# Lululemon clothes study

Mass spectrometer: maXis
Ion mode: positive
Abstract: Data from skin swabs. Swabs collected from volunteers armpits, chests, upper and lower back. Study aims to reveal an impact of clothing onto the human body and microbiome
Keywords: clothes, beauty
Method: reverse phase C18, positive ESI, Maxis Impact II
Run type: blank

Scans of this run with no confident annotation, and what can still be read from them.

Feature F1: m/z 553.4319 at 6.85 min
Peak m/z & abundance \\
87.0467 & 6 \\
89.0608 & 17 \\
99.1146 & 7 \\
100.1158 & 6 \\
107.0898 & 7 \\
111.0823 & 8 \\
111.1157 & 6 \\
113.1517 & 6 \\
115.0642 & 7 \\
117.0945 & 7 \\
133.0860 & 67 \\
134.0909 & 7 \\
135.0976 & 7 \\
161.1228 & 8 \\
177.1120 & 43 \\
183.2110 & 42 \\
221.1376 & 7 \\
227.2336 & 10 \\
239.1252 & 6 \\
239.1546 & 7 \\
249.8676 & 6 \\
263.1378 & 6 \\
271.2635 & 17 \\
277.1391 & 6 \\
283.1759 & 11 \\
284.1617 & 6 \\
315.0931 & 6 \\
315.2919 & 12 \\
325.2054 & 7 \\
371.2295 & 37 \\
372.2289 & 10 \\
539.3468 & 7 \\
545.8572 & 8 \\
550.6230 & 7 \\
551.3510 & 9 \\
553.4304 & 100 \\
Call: Ion C29H61O9+, likely [M+H]+ of C29H60O9; structure open. Likely class: Organooxygen compounds. This scan alone may not settle the call.
Possible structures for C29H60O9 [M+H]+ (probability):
CCCCCCCCCCCCCOCCOCCOCCOCCOCCOCCOCCOCCO, p=0.32
CC(C)CCCCCCCCCCOCCOCCOCCOCCOCCOCCOCCOCCO, p=0.04
other, p=0.64
Fragment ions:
89.0608: C4H9O2+
111.0823: C7H11O+
111.1157: C8H15+
133.0860: C6H13O3+
177.1120: C8H17O4+
183.2110: C13H27+
221.1376: C10H21O5+
239.1252: C13H19O4+
271.2635: C17H35O2+
283.1759: C12H27O7+
315.2919: C19H39O3+
371.2295: C16H35O9+
553.4304: C29H61O9+ (precursor)

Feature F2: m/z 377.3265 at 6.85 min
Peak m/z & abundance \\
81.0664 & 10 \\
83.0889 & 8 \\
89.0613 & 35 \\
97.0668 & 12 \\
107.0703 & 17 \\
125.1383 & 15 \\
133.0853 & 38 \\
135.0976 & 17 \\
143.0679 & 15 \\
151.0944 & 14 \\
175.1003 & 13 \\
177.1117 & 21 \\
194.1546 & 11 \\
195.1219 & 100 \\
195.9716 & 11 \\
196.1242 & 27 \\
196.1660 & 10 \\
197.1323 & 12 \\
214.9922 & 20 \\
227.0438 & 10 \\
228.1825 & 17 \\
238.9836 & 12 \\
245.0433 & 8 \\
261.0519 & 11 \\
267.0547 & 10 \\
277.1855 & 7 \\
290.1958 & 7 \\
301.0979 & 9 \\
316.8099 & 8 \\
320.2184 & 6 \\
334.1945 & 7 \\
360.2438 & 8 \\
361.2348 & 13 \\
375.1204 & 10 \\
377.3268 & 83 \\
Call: Best ion formula, uncertain: C21H45O5+. This scan alone may not settle the call.

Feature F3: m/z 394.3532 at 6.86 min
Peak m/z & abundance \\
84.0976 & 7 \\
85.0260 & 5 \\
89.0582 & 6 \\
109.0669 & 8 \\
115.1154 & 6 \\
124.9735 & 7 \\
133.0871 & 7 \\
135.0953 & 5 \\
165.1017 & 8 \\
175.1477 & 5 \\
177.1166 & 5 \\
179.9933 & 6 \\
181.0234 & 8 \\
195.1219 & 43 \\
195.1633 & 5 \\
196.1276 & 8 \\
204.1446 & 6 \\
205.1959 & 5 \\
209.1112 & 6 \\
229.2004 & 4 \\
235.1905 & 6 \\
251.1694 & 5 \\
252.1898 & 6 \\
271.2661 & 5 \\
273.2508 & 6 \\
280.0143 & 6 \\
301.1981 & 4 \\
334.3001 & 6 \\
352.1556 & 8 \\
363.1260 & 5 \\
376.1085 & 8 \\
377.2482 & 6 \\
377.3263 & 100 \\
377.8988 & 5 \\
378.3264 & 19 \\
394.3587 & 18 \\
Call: Ion C21H48NO5+, likely [M+NH4]+ of C21H44O5; structure open. Likely class: Organooxygen compounds. This scan alone may not settle the call.
Possible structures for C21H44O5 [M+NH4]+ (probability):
2-[2-[2-(2-tridecoxyethoxy)ethoxy]ethoxy]ethanol, CCCCCCCCCCCCCOCCOCCOCCOCCO, p=0.21
2-[2-[2-[2-(11-methyldodecoxy)ethoxy]ethoxy]ethoxy]ethanol, CC(C)CCCCCCCCCCOCCOCCOCCOCCO, p=0.09
CCCCCCCCCC(C)CCOCCOCCOCCOCCO (in silico), p=0.03
other, p=0.67
Fragment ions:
175.1477: C13H19+
195.1219: C8H19O5+
205.1959: C15H25+
235.1905: C12H27O4+
377.3263: C21H45O5+

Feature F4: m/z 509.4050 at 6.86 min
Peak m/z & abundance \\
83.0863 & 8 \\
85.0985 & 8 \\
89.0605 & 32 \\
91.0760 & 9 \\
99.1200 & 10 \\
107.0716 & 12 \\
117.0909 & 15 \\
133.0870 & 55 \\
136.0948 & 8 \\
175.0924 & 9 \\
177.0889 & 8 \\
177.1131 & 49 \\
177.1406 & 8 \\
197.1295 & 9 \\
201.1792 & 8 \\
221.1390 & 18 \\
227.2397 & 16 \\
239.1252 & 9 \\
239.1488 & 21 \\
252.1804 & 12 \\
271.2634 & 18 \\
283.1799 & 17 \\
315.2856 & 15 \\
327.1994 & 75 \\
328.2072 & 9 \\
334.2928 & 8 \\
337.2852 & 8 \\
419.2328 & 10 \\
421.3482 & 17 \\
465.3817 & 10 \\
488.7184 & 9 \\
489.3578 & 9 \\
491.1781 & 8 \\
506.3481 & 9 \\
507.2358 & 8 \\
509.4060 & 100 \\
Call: Best ion formula, uncertain: C27H57O8+.
Possible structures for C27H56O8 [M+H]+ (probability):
CCCCCCCCCCCCCOCCOCCOCCOCCOCCOCCOCCO, p=0.05
CCCCCCCCCCCCC(COCCOCCOCCOCCOCCOCCO)OC, p=0.04
CC(C)CCCCCCCCCCOCCOCCOCCOCCOCCOCCOCCO, p=0.03
other, p=0.88
Fragment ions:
83.0863: C6H11+
91.0760: C4H11O2+
107.0716: C4H11O3+
117.0909: C6H13O2+
227.2397: C15H31O+
239.1252: C13H19O4+
239.1488: C10H23O6+
271.2634: C17H35O2+
327.1994: C14H31O8+
421.3482: C23H49O6+
465.3817: C25H53O7+
509.4060: C27H57O8+ (precursor)

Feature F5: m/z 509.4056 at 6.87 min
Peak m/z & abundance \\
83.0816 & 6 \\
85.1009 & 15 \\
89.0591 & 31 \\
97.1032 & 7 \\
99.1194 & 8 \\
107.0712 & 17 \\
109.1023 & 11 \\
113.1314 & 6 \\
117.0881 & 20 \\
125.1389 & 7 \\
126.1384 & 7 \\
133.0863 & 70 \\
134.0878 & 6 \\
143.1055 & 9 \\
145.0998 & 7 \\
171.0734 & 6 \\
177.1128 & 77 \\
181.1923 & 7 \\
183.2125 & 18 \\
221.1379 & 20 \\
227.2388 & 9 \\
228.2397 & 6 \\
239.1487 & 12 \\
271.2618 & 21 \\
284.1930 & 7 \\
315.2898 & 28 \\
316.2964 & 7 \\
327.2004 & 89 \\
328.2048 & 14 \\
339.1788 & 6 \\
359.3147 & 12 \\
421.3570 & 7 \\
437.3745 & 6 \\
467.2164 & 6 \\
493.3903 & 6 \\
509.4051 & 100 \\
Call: Ion C27H57O8+, likely [M+H]+ of C27H56O8; structure open.
Possible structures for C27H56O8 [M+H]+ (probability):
CCCCCCCCCCCCCOCCOCCOCCOCCOCCOCCOCCO, p=0.27
CC(C)CCCCCCCCCCOCCOCCOCCOCCOCCOCCOCCO, p=0.11
other, p=0.62
Fragment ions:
85.1009: C6H13+
107.0712: C4H11O3+
109.1023: C8H13+
113.1314: C8H17+
143.1055: C8H15O2+
145.0998: C11H13+
183.2125: C13H27+
227.2388: C15H31O+
239.1487: C10H23O6+
271.2618: C17H35O2+
315.2898: C19H39O3+
327.2004: C14H31O8+
359.3147: C21H43O4+
421.3570: C23H49O6+
509.4051: C27H57O8+ (precursor)

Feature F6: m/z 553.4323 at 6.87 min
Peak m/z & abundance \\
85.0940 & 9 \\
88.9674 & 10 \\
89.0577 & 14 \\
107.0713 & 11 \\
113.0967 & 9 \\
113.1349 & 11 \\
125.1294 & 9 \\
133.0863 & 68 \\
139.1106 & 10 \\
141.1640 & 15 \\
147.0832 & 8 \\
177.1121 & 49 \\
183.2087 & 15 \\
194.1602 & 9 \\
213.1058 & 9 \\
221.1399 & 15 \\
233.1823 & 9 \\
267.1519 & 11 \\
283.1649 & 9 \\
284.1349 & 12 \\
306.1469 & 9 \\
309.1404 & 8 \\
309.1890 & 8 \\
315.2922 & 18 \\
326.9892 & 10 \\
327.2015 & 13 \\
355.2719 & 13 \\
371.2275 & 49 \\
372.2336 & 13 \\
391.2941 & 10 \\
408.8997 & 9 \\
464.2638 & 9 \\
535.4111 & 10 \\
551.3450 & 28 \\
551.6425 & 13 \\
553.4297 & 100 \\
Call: The ion is C29H61O9+. This scan alone may not settle the call.

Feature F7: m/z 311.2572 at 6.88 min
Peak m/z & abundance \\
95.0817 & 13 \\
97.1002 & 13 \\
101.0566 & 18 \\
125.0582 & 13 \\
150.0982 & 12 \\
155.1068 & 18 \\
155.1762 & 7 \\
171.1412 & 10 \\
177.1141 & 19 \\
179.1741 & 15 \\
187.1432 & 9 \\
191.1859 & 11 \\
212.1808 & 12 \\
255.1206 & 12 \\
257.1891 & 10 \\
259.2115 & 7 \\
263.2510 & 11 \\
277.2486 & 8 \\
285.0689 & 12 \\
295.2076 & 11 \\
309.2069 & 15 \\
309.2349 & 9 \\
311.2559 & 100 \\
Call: Best ion formula, uncertain: C19H35O3+. This scan alone may not settle the call. Much of the strong signal is not assigned to this ion.

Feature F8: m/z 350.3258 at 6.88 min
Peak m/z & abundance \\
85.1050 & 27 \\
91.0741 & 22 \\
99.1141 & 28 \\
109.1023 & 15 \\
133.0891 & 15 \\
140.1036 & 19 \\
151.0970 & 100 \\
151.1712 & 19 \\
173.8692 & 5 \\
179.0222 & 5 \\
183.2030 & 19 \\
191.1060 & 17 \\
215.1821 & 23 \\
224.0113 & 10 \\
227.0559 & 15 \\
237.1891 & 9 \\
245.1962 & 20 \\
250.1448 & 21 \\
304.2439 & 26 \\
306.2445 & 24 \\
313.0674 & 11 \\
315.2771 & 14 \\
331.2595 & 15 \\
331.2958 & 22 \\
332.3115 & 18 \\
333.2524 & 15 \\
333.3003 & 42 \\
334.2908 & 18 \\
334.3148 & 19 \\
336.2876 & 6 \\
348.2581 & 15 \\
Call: [M+NH4]+ of C19H40O4; a weak lead is 2-[2-(2-tridecoxyethoxy)ethoxy]ethanol, CCCCCCCCCCCCCOCCOCCOCCO or something close to it. Much of the strong signal is not assigned to this ion.

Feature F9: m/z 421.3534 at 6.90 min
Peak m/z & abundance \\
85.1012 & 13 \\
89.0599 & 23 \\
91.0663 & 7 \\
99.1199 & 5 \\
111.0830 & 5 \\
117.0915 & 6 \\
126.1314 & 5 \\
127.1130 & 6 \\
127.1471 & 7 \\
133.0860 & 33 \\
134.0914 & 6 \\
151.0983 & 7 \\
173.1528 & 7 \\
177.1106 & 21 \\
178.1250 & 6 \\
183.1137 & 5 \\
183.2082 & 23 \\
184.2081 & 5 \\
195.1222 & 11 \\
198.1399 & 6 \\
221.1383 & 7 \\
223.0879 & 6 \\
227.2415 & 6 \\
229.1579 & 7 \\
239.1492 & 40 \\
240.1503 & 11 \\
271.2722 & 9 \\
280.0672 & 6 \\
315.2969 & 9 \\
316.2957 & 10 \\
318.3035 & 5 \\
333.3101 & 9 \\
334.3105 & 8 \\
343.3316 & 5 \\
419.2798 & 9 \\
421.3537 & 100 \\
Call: Ion C23H49O6+, likely [M+H]+ of C23H48O6; structure open.

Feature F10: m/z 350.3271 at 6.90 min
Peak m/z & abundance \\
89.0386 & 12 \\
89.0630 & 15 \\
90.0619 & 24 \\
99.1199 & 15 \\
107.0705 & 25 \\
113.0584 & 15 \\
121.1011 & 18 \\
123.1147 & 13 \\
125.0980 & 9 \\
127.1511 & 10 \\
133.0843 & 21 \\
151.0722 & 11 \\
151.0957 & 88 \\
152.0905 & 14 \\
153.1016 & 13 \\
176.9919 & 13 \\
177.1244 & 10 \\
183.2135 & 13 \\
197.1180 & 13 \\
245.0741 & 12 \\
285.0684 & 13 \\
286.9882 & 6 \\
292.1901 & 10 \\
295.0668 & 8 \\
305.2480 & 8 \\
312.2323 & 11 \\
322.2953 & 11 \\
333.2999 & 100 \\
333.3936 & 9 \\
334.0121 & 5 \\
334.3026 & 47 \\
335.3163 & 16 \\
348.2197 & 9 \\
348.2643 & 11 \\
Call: Best ion formula, uncertain: C19H44NO4+.
Possible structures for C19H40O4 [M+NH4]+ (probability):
2-[2-(2-tridecoxyethoxy)ethoxy]ethanol, CCCCCCCCCCCCCOCCOCCOCCO, p=0.45
other, p=0.55
Fragment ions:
107.0705: C4H11O3+
113.0584: C6H9O2+
121.1011: C9H13+
125.0980: C8H13O+
151.0957: C6H15O4+
152.0905: C5H14NO4+
333.2999: C19H41O4+

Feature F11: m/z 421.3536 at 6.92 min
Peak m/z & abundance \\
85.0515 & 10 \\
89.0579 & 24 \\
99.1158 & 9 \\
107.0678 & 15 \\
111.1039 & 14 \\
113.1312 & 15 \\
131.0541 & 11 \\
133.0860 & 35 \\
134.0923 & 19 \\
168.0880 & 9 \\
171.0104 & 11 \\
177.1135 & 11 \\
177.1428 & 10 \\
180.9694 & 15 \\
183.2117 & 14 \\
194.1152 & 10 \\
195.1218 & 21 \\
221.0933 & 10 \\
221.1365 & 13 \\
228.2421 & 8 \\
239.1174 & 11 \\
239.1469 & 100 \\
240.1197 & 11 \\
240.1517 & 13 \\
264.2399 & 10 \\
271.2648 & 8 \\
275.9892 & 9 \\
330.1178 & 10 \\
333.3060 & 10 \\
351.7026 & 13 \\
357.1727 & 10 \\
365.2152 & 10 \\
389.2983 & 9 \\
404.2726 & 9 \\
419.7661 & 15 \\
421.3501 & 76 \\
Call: Ion C23H49O6+, likely [M+H]+ of C23H48O6; structure open. This scan alone may not settle the call.
Possible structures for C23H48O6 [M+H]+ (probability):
2-[2-[2-[2-(2-tridecoxyethoxy)ethoxy]ethoxy]ethoxy]ethanol, CCCCCCCCCCCCCOCCOCCOCCOCCOCCO, p=0.28
CCCCCCCOCCOCCOCCOCCOCCOCCCCCC, p=0.07
CCCCCCCCOCCOCCOCCOCCOCCOCCCCC, p=0.06
CCCCCCCC(CCCCC)OCCOCCOCCOCCOCCO, p=0.04
other, p=0.55
Fragment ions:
99.1158: C7H15+
113.1312: C8H17+
183.2117: C13H27+
195.1218: C8H19O5+
239.1469: C10H23O6+
271.2648: C17H35O2+
421.3501: C23H49O6+ (precursor)

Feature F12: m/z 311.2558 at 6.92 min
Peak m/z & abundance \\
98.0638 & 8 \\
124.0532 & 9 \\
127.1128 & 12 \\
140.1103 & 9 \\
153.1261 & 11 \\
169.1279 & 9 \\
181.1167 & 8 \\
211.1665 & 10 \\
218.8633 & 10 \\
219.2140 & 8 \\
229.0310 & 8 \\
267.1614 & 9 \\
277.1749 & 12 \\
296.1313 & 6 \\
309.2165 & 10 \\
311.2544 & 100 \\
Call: Best ion formula, uncertain: C19H35O3+. This scan alone may not settle the call.

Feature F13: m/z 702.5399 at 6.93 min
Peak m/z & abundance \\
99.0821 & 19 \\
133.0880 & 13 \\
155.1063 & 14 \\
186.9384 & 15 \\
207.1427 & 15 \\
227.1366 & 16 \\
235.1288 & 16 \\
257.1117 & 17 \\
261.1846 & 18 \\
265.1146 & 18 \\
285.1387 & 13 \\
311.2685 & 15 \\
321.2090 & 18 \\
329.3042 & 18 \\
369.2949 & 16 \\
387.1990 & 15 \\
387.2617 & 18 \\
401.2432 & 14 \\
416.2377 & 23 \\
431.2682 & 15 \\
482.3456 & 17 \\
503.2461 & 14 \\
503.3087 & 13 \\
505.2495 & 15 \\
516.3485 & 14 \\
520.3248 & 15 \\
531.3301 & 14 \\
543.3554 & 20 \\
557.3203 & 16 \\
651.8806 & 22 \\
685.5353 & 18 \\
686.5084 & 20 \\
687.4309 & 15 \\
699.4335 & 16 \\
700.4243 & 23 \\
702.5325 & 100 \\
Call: Best ion formula, uncertain: C35H76NO12+. This scan alone may not settle the call.

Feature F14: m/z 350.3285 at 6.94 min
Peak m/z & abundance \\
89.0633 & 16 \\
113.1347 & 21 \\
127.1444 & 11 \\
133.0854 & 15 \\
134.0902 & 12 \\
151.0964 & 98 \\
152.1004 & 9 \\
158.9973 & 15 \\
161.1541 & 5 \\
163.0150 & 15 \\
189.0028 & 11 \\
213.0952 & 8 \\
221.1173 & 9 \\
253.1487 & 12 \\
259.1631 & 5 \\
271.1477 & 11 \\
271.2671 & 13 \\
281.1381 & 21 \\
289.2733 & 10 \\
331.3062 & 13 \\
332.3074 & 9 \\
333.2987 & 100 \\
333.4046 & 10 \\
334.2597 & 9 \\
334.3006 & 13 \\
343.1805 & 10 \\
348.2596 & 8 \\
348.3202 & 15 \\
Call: [M+NH4]+ of C19H40O4; a weak lead is 2-[2-(2-tridecoxyethoxy)ethoxy]ethanol, CCCCCCCCCCCCCOCCOCCOCCO or something close to it.
Possible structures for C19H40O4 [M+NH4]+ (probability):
2-[2-(2-tridecoxyethoxy)ethoxy]ethanol, CCCCCCCCCCCCCOCCOCCOCCO, p=0.51
other, p=0.49
Fragment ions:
151.0964: C6H15O4+
161.1541: C9H21O2+
289.2733: C17H37O3+
333.2987: C19H41O4+

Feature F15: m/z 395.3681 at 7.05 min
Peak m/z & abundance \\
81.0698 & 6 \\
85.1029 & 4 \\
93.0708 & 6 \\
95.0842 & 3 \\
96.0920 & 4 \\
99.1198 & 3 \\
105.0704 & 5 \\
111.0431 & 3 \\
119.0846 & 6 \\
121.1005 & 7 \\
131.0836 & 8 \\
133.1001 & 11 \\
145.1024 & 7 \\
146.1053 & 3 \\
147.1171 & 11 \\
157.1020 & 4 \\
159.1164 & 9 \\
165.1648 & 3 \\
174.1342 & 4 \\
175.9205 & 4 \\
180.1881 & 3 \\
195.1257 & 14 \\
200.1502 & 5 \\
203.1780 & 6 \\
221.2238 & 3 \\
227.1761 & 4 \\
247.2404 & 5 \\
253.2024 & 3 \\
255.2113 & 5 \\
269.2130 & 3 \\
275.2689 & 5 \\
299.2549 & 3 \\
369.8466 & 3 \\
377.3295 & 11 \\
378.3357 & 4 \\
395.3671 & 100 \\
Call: Best ion formula, uncertain: C29H47+. This scan alone may not settle the call.

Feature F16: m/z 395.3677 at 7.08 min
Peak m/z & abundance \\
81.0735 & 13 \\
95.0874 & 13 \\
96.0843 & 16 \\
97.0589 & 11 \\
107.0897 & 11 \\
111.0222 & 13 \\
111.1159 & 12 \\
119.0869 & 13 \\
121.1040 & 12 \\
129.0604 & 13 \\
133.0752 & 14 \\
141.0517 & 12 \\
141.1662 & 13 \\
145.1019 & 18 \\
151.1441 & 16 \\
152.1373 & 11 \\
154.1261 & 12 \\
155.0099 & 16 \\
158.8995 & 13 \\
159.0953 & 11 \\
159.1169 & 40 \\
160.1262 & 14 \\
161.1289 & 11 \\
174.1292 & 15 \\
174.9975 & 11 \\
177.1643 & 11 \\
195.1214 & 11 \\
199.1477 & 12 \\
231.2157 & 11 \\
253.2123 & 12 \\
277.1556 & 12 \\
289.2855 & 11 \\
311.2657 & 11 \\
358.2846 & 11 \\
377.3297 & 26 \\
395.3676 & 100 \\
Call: Best ion formula, uncertain: C29H47+. This scan alone may not settle the call. Much of the strong signal is not assigned to this ion.
